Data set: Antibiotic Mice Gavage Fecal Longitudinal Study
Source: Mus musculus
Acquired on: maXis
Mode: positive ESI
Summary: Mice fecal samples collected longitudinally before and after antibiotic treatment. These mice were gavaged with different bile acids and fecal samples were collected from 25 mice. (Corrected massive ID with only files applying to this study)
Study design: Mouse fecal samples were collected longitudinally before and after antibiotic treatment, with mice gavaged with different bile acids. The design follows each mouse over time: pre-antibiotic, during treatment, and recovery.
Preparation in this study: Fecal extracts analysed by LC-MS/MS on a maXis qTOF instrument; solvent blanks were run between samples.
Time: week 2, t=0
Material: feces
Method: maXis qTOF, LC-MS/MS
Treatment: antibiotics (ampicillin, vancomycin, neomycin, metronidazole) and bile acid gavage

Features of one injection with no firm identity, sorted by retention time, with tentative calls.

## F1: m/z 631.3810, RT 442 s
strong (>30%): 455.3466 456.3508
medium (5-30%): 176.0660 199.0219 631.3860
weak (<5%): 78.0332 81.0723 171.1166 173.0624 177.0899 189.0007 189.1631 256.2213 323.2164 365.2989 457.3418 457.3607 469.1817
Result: C34H56NaO9+; most likely C34H56O9 as [M+Na]+. No structure assigned. (p = 0.82)

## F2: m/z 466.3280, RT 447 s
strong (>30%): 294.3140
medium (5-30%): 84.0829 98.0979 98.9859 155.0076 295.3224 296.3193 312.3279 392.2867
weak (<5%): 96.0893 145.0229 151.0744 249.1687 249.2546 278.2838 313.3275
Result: A weak lead: LPE O-18:1, C23H48NO6P, [M+H]+. This scan alone may not settle the call. (p = 0.67)

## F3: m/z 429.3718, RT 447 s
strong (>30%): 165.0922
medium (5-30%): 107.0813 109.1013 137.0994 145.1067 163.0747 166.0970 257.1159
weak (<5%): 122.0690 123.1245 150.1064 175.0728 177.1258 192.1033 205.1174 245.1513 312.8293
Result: Best ion formula, uncertain: C29H49O2+. This scan alone may not settle the call.

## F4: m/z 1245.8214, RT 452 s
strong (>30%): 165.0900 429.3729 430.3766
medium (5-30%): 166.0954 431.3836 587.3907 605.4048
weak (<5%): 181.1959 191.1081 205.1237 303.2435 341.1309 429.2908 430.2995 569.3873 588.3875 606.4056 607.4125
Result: Best ion formula, uncertain: C70H117O18+. Another ion of the same compound would help confirm this.

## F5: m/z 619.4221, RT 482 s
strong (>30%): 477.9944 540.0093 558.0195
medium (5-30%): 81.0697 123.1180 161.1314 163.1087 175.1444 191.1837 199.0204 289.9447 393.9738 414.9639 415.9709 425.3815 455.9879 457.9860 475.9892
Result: Fragments with one fitting formula: 161.1314 C12H17+, 81.0697 C6H9+.

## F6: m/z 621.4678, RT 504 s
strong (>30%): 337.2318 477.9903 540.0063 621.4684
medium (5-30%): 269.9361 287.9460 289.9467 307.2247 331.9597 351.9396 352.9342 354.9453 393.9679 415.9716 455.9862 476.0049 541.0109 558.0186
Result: Best ion formula, uncertain: C35H66NaO7+. This scan alone may not settle the call. Much of the strong signal is not assigned to this ion.

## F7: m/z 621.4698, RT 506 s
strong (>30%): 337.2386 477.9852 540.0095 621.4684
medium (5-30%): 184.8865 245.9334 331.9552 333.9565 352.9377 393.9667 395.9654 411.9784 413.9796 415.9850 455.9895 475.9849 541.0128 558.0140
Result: Best ion formula, uncertain: C35H66NaO7+. This scan alone may not settle the call. Much of the strong signal is not assigned to this ion.

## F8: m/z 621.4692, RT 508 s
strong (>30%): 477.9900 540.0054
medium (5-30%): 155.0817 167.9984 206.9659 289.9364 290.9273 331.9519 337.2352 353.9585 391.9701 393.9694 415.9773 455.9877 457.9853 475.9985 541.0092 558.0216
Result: Best ion formula, uncertain: C35H66NaO7+. This scan alone may not settle the call. Much of the strong signal is not assigned to this ion.

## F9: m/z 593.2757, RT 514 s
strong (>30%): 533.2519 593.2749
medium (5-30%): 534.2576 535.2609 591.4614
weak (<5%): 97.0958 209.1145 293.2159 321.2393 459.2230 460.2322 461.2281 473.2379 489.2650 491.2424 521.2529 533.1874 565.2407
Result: Best ion formula, uncertain: C35H37N4O5+.

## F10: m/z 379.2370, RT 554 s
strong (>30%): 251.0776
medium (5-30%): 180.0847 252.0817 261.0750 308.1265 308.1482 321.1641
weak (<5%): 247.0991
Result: Composition C24H31N2O2+; not identified further. This scan alone may not settle the call. Much of the strong signal is not assigned to this ion.

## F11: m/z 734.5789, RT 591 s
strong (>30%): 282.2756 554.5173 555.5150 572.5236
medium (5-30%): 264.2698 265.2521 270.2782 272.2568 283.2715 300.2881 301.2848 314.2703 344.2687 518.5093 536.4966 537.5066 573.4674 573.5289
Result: Composition C40H80NO10+; not identified further. This scan alone may not settle the call.

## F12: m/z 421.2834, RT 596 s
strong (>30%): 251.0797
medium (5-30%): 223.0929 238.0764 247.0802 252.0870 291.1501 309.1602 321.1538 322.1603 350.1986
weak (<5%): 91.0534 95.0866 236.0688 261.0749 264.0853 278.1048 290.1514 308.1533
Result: Best ion formula, uncertain: C27H37N2O2+. This scan alone may not settle the call. (p = 0.73).
Structure candidates for C27H36N2O2 [M+H]+, most likely first: 1-(2-ethylhexylamino)-4-(pentylamino)anthracene-9,10-dione, CCCCCNc1ccc(NCC(CC)CCCC)c2c1C(=O)c1ccccc1C2=O 8% | CCCCCCCCNc1ccc(NCCCCC)c2c1C(=O)c1ccccc1C2=O (in silico) 6% | other 86%

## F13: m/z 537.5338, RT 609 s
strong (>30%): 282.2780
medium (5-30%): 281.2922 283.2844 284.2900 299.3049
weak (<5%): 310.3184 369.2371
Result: Tentatively N-[2-(hexadecanoylamino)ethyl]hexadecanamide, CCCCCCCCCCCCCCCC(=O)NCCNC(=O)CCCCCCCCCCCCCCC or a related isomer (C34H68N2O2, [M+H]+). Likely class: Fatty Acyls. (p = 0.68).
Structure candidates for C34H68N2O2 [M+H]+, most likely first: N-[2-(hexadecanoylamino)ethyl]hexadecanamide, CCCCCCCCCCCCCCCC(=O)NCCNC(=O)CCCCCCCCCCCCCCC 68% | other 32%

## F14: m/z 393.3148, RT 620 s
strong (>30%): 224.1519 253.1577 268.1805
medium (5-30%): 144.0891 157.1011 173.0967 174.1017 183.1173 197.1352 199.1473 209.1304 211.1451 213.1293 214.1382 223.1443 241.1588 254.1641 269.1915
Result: Best ion formula, uncertain: C28H41O+. This scan alone may not settle the call. (p = 0.89).
Structure candidates for C28H40O [M+H]+, most likely first: Ergosta-4,6,8(14),22-tetraen-3-one, CC(C)C(C)C=CC(C)C1CCC2=C3C=CC4=CC(=O)CCC4(C)C3CCC21C 33% | other 67%

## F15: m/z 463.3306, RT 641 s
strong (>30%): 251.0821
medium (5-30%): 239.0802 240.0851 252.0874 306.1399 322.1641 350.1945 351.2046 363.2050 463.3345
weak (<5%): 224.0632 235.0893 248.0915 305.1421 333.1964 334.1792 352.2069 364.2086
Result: Best ion formula, uncertain: C30H43N2O2+. This scan alone may not settle the call.
